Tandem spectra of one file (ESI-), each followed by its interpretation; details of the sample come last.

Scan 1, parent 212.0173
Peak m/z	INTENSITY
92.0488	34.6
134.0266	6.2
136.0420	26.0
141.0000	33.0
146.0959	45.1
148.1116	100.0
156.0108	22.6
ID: Unknown. The spectrum may be mixed. It comes off at 299 s. CE 30.

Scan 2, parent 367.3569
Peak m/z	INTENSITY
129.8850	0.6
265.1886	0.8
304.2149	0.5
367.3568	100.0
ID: Ion formula probably C24H47O2-. The spectrum may be mixed. It comes off at 305 s. CE 30.

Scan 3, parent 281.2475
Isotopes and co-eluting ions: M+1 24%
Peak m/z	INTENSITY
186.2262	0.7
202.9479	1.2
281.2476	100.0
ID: Ion formula probably C18H33O2-. A better scan would help confirm this. It comes off at 315 s. CE 30.

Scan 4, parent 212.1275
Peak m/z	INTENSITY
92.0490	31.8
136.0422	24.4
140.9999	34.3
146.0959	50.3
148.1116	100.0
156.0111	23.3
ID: Mass differences fit CH2O2 + H2O to 148.1116. The spectrum may be mixed. It comes off at 302 s. CE 30.

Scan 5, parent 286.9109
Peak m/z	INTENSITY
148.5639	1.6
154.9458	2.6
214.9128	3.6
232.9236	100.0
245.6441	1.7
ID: Reads as inorganic or metal-containing ion. A better scan would help confirm this. It comes off at 301 s. CE 30.

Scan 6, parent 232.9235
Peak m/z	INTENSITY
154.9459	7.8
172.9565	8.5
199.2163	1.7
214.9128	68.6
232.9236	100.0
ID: Reads as inorganic or metal-containing ion. It comes off at 311 s. CE 30.

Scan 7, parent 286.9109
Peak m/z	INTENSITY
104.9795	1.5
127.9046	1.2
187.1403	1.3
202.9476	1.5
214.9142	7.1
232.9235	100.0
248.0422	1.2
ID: Reads as inorganic or metal-containing ion. A better scan would help confirm this. It comes off at 317 s. CE 30.

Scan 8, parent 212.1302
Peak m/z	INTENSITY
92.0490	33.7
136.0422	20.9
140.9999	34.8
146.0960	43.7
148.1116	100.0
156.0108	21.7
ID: Unknown. The spectrum may be mixed. It comes off at 293 s. CE 30.

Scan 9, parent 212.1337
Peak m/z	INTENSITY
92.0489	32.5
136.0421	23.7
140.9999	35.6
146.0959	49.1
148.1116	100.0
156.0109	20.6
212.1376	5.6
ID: No confident match or formula. The spectrum may be mixed. It comes off at 296 s. CE 30.

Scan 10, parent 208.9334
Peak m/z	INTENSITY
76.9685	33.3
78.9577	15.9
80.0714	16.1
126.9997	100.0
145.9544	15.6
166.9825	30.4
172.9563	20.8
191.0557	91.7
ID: Ion formula probably C7H4Cl3O-. A better scan would help confirm this. Some main peaks are unassigned, so the spectrum may be mixed. It comes off at 293 s. CE 30.

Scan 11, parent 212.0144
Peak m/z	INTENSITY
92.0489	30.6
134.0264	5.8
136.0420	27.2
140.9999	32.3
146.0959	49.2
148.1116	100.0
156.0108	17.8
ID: Not annotated. The spectrum may be mixed. It comes off at 292 s. CE 30.

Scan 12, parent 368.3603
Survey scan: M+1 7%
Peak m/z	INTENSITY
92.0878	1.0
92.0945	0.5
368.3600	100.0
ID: Ion formula probably C24H47O2-. What was isolated is the M+1 isotope of that ion. It comes off at 306 s. CE 30.

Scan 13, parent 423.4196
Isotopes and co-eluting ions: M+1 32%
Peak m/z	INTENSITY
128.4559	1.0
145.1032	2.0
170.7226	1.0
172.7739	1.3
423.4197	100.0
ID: The ion is C28H55O2-. A better scan would help confirm this. It comes off at 308 s. CE 30.

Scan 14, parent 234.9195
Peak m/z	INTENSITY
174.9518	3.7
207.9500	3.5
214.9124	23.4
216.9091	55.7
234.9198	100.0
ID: Reads as inorganic or metal-containing ion. A better scan would help confirm this. It comes off at 315 s. CE 30.

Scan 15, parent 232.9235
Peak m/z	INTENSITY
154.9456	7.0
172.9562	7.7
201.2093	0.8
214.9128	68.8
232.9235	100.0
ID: Reads as inorganic or metal-containing ion. It comes off at 289 s. CE 30.

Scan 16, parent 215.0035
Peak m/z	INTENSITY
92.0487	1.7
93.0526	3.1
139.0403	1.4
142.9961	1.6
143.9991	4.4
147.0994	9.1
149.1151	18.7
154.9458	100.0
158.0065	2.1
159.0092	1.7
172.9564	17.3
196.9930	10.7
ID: Candidate ion formulas, none certain: C8H8ClN2OS- (score 0.44, explains 50%); C10H9Cl2O- (score 0.32, explains 50%); C7H8N2O2PS- (score 0.09, explains 63%). The spectrum may be mixed. It comes off at 301 s. CE 30.

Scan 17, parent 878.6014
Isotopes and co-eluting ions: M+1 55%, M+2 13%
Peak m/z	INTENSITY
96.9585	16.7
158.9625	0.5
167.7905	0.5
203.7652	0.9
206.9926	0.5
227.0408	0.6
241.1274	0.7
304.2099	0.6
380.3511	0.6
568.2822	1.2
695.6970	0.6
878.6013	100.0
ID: Ion formula probably C46H88NO12S-. It comes off at 318 s. CE 30.

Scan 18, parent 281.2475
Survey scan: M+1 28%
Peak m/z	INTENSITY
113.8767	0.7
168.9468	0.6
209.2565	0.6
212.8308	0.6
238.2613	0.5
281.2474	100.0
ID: Ion formula probably C18H33O2-. May be an in-source fragment. It comes off at 292 s. CE 30.

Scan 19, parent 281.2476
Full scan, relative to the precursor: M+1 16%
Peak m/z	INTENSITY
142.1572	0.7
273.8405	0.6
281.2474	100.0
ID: Ion formula probably C18H33O2-. A better scan would help confirm this. It comes off at 289 s. CE 30.

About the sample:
Instrument: Thermo Q Exactive Plus Orbitrap
Study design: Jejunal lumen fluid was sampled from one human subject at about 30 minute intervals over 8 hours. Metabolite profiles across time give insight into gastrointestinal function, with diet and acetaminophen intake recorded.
Preparation in this study: 20 uL jejunum supernatant, biphasic liquid-liquid extraction; HILIC and CSH LC-MS/MS in positive and negative modes on Q Exactive Plus; MS-DIAL processing.
Run details: method: CSH, negative mode; run type: pooled QC; material: Jejunum
Study: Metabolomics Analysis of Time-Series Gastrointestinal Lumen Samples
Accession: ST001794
